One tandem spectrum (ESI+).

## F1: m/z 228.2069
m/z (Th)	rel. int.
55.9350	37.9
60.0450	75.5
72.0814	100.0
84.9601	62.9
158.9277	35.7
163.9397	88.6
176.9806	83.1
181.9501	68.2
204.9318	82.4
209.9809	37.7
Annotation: Best ion formula, uncertain: C12H26N3O+. The call may need more than this one scan. Much of the strong signal is not assigned to this ion. It comes off at 198 s.

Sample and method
MS platform: Q Exactive Plus
Study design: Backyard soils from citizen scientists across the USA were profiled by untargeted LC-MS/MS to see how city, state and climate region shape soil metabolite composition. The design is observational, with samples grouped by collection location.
Material: backyard soil
State: WI
Extract: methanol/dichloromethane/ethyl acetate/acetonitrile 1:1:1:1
Setting: city: La Crosse
Method: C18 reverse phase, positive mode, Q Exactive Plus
Dataset: Universtiy of Oklahoma USA soils 2019
